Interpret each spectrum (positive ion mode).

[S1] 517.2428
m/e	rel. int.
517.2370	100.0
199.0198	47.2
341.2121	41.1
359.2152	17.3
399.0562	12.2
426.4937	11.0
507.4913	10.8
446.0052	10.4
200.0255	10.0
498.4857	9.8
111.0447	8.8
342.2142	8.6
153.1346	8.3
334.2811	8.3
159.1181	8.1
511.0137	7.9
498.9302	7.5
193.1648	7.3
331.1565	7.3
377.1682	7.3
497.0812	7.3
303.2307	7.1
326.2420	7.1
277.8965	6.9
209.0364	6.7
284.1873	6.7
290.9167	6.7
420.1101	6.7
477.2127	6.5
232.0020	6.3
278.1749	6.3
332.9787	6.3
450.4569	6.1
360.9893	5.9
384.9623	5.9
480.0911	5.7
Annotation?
Losses from the precursor: C6H8O6 to 341.2121. Small ions: 159.1181 C12H15+, 111.0447 C6H7O2+. Eluted at 309 s.

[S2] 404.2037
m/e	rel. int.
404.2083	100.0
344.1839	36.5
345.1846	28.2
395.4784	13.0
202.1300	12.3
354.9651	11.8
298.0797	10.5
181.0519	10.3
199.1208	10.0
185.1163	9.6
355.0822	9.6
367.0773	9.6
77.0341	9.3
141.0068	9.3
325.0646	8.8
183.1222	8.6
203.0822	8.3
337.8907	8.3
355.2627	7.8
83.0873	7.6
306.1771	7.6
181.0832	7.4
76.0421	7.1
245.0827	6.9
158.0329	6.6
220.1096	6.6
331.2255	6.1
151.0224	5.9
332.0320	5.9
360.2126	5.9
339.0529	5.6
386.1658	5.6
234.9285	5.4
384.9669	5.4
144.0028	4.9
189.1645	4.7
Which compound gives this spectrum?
Losses from the precursor: CO2 to 360.2126, C2H4O2 to 344.1839. Eluted at 323 s.

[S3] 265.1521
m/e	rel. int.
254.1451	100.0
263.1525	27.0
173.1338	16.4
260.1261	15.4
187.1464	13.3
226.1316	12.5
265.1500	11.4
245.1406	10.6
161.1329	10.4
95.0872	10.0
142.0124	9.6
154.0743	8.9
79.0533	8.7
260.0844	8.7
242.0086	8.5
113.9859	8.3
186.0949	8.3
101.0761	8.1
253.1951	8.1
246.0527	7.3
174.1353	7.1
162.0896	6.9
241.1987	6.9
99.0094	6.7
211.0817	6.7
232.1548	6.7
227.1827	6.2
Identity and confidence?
No annotation. Eluted at 334 s.

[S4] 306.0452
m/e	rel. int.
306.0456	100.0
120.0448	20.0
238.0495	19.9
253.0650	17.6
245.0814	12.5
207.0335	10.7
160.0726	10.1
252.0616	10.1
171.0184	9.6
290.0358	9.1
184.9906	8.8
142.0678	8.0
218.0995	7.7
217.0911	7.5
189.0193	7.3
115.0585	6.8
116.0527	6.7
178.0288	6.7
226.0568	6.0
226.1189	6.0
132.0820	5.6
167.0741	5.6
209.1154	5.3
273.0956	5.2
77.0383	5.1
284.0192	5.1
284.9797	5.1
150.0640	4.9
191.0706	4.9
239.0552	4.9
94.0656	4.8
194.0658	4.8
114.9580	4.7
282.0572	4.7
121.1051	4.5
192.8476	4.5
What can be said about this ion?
Small ions: 132.0820 C9H10N+, 94.0656 C6H8N+, 77.0383 C6H5+. Eluted at 344 s.

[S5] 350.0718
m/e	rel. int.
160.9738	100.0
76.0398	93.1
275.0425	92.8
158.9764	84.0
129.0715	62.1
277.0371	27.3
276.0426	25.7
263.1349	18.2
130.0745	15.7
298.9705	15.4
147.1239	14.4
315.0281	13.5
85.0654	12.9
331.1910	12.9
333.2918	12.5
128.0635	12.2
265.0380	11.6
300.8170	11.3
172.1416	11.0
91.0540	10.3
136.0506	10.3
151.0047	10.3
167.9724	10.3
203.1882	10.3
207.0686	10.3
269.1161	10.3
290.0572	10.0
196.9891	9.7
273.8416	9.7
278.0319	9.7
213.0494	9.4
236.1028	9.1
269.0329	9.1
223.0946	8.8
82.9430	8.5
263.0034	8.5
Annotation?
Small ions: 147.1239 C5H15N4O+, 91.0540 C7H7+, 85.0654 C5H9O+, 76.0398 C2H6NO2+. Eluted at 350 s.

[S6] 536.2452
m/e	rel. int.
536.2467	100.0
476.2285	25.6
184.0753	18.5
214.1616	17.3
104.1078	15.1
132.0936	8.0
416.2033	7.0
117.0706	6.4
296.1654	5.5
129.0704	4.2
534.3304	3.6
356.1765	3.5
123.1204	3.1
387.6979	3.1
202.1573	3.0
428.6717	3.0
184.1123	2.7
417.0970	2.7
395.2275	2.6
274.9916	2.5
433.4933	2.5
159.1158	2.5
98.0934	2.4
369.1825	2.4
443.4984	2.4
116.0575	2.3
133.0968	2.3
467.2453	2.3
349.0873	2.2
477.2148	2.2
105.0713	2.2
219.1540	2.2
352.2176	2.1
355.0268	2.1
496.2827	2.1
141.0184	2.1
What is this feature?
Losses from the precursor: C2H8NO4P to 395.2275. Small ions: 129.0704 C10H9+, 117.0706 C9H9+, 104.1078 C5H14NO+. Eluted at 360 s.

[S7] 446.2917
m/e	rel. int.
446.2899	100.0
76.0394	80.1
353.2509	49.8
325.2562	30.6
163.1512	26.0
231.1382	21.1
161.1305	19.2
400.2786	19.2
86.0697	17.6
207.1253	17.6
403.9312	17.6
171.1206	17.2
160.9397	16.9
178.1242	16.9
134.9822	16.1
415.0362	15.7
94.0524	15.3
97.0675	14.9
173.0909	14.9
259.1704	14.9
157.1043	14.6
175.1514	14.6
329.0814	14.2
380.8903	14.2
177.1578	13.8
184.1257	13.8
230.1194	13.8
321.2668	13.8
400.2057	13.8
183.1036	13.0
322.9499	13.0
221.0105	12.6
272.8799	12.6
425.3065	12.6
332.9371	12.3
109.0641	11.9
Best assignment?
Tentative composition C26H40NO5+. Eluted at 369 s.

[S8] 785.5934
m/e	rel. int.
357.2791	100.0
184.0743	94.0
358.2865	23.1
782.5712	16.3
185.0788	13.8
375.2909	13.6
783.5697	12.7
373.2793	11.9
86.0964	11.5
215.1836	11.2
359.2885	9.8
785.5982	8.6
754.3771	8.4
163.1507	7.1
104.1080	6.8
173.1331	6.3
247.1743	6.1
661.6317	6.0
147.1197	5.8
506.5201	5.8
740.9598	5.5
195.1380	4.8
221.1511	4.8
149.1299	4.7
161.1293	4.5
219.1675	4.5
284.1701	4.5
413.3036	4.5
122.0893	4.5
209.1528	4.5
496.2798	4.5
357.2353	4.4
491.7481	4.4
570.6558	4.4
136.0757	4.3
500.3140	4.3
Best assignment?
Small ions: 173.1331 C13H17+, 104.1080 C5H14NO+, 86.0964 C5H12N+. Eluted at 393 s.

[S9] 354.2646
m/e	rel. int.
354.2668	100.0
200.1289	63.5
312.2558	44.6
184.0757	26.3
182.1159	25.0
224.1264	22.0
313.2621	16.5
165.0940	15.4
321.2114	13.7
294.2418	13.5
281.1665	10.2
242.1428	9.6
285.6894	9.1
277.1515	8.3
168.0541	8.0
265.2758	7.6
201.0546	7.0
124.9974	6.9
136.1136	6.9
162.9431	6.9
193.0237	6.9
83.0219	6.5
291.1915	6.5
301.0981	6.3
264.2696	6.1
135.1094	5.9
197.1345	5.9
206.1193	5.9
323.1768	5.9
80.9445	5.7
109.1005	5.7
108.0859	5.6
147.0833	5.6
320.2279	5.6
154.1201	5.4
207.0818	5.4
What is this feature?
Losses from the precursor: C2H2O to 312.2558. Ranked ion formulas (unconfirmed): C20H36NO4+ (score 0.26, explains 35%). Eluted at 446 s.

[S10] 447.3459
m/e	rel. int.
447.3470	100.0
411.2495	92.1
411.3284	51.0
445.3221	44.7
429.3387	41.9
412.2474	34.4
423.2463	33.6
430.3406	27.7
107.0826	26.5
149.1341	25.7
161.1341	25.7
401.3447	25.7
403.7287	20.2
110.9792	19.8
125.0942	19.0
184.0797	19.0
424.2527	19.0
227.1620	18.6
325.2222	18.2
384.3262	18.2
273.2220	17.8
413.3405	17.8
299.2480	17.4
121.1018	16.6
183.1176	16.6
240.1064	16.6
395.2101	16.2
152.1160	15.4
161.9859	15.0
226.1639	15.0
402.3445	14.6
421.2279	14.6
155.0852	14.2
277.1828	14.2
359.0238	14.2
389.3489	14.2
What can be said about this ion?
Tentative composition C28H47O4+. This scan alone may not settle the call. Much of the strong signal is not assigned to this ion. Eluted at 507 s.

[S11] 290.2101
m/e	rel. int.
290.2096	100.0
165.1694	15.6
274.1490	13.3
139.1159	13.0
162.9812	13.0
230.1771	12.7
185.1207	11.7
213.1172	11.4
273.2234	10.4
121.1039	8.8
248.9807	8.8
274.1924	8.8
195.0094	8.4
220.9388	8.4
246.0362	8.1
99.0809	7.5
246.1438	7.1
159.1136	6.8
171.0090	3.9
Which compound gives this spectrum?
Small ions: 159.1136 C7H15N2O2+, 99.0809 C6H11O+. Eluted at 518 s.

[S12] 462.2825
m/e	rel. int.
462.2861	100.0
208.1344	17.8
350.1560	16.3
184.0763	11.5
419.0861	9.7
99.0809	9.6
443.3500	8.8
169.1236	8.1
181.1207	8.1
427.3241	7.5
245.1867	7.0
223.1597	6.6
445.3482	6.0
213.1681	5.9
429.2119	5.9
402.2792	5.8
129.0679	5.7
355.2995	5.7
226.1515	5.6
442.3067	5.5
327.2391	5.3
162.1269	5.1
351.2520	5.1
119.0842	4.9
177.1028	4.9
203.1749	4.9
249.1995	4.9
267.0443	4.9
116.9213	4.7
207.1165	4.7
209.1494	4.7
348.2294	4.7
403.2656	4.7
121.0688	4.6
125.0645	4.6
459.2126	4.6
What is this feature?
Small ions: 169.1236 C10H17O2+, 99.0809 C6H11O+. Eluted at 522 s.

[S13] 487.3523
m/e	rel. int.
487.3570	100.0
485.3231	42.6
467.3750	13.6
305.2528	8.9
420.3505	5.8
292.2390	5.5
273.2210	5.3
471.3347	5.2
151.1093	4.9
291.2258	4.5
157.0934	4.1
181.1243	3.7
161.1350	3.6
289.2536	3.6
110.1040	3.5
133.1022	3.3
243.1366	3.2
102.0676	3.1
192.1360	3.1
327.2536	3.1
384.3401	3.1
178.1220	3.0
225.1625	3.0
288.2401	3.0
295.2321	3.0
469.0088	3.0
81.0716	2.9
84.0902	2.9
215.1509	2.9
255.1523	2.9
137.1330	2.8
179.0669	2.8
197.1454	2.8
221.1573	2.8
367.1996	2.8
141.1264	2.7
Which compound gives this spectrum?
Small ions: 137.1330 C10H17+, 133.1022 C10H13+. Eluted at 532 s.

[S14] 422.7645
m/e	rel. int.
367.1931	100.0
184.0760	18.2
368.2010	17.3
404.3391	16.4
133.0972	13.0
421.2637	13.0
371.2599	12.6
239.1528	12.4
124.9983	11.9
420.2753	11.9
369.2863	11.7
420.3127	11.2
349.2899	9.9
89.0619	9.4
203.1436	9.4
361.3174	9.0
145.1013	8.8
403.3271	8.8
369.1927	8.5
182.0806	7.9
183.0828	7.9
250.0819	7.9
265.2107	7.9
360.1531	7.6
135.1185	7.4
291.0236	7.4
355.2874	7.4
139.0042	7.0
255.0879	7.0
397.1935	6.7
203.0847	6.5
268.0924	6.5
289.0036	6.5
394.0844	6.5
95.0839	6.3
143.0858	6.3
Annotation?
Small ions: 145.1013 C11H13+, 143.0858 C11H11+, 133.0972 C5H13N2O2+. Eluted at 534 s.

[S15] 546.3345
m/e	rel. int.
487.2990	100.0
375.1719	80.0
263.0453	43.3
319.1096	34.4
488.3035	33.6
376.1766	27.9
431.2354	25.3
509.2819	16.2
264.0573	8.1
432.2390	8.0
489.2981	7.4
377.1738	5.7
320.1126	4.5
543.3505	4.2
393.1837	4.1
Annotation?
Ranked ion formulas (unconfirmed): C33H44N3O4+ (score 0.17, explains 70%). Eluted at 550 s.

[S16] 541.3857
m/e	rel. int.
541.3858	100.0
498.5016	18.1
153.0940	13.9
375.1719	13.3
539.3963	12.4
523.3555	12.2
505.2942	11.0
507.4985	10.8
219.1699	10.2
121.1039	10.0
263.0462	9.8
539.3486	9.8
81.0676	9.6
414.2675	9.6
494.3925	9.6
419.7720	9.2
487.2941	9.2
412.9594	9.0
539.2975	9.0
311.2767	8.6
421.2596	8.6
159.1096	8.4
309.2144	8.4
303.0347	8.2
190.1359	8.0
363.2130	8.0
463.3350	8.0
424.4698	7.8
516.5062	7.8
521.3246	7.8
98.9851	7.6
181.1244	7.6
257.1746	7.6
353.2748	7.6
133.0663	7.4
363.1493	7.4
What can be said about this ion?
Tentative composition C32H54NaO5+. This ion alone may not settle the call. Eluted at 556 s.

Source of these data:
Source: Homo sapiens
Mass spectrometer: maXis 4G
Preparation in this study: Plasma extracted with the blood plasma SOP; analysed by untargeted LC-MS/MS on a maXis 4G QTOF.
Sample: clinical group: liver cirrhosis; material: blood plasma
Title: Nobel twin study blood plasma
Repository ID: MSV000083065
